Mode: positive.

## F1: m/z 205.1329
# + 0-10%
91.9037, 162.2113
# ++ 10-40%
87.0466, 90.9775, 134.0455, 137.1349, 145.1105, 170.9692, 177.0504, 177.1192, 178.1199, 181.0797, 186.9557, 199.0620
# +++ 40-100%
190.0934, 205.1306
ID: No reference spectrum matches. No formula scored well. Precursor loses HCN to 178.1199, C2H4O2 to 145.1105. It comes off at 4.2 min.

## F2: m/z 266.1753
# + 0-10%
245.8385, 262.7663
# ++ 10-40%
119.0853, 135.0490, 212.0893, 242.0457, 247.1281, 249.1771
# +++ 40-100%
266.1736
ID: Ion formula C13H25NNaO3+; adduct and structure open. Another ion of the same compound would help confirm this. It comes off at 4.2 min.

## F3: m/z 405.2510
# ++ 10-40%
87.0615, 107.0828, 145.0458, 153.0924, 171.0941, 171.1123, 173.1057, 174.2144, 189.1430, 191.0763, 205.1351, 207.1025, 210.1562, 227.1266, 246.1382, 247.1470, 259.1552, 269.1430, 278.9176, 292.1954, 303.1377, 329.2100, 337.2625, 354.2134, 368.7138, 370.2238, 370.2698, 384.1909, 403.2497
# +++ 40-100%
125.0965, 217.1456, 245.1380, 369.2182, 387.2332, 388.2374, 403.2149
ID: Tentative composition C21H35F2O5+. This scan alone may not settle the call. Much of the strong signal is not assigned to this ion. It comes off at 4.3 min.

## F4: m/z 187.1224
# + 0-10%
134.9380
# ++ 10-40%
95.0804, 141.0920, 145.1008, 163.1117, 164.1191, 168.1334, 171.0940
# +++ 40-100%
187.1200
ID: Ion formula C10H16N2Na+; adduct and structure open. Another ion of the same compound would help confirm this. Much of the strong signal is not assigned to this ion. It comes off at 4.4 min.

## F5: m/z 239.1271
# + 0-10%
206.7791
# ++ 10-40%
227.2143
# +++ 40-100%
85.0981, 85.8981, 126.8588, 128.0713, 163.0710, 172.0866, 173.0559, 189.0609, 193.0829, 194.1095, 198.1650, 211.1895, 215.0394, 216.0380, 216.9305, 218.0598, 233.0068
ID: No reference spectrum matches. No formula scored well. Precursor loses C2H6O to 193.0829. It comes off at 4.4 min.

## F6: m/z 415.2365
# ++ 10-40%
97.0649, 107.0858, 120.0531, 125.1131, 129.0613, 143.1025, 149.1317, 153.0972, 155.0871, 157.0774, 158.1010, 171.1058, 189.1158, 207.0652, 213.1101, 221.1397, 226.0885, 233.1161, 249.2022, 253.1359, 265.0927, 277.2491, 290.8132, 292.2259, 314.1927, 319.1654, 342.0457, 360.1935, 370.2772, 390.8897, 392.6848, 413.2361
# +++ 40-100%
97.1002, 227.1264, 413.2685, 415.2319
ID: Ion formula C21H35O8+; adduct and structure open. Another ion of the same compound would help confirm this. Much of the strong signal is not assigned to this ion. It comes off at 4.4 min.

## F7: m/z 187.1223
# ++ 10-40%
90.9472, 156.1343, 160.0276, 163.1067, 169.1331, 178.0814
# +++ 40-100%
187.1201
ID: Ion formula C10H16N2Na+; adduct and structure open. Another ion of the same compound would help confirm this. Much of the strong signal is not assigned to this ion. It comes off at 4.4 min.

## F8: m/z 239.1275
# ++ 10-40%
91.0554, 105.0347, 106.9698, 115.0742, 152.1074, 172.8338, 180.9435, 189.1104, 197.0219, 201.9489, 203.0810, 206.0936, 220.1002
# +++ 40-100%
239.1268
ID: Tentative composition C11H20NaO4+. Another ion of the same compound would help confirm this. It comes off at 4.4 min.

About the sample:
Source: Homo sapiens
Instrument: maXis
Run details: method: C18 reverse phase, ESI positive, maXis; extract: ethanol-water (1:1); material: mobile phone surface swab
Project: Trace detection of skin molecules on objects Volunteers 1-11 MS/MS Data
Tags: proteomics
Repository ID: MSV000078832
